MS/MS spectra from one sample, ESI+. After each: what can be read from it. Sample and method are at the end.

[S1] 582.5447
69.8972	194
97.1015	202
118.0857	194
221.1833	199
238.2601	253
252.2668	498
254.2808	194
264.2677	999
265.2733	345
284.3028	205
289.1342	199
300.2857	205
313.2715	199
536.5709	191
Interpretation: Best ion formula, uncertain: C36H72NO4+. Some main peaks are unassigned, so the spectrum may be mixed. Retention time: 10.5 min.

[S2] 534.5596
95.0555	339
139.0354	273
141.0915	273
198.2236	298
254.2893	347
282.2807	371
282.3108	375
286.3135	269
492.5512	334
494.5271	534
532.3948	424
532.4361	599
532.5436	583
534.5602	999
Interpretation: Best ion formula, uncertain: C36H72NO+. This scan alone may not settle the call. Some main peaks are unassigned, so the spectrum may be mixed. Retention time: 11.5 min.

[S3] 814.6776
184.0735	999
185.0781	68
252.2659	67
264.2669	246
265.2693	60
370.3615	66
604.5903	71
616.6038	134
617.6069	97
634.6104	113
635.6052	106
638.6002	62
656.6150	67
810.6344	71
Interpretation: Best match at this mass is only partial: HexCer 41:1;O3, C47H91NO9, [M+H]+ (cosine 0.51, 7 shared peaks). No confident formula. Losses from the precursor: C6H12O6 to 634.6104. Retention time: 11.9 min.

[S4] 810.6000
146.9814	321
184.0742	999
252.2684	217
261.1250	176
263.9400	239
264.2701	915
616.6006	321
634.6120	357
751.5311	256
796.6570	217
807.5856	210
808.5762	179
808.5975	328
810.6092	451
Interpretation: Probably PC 38:4, C46H84NO8P, as [M+H]+. Retention time: 12.5 min.

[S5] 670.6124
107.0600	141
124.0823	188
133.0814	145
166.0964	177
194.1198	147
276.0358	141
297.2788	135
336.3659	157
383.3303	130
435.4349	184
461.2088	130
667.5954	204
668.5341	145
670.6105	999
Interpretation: Ion formula C42H81NNaO3+; adduct and structure open. This ion alone may not settle the call. Retention time: 12.8 min.

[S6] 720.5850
88.0819	72
133.9962	84
156.0192	79
184.0729	999
186.0781	161
365.3367	83
507.4937	75	C37H63+
511.5832	83
577.5048	125
579.5379	85	C37H71O4+
605.5433	184
717.8088	116
718.8138	162
720.5839	87	precursor
Interpretation: Best ion formula, uncertain: C40H83NO7P+. This scan alone may not settle the call. Retention time: 12.9 min.

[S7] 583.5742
124.0912	91
211.2082	90
252.2678	136	C17H34N+
253.2709	85
256.2623	94	C16H34NO+
264.2681	999	C18H34N+
265.2709	234
282.2812	235
282.3297	88
283.2872	154
283.3460	83
414.1826	83
502.4980	108	C34H64NO+ (loss of C2H11NO2)
520.5055	185	C34H66NO2+ (loss of C2H9NO)
Interpretation: Best ion formula, uncertain: C36H75N2O3+. This scan alone may not settle the call. Retention time: 13.2 min.

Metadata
Organism listed for the study: Pseudomonas aeruginosa group
Instrument: maXis
Health: cystic fibrosis
Material: sputum culture in artificial CF medium
Setting: pH 8.5
Study: WinCF pH Experiments
Repository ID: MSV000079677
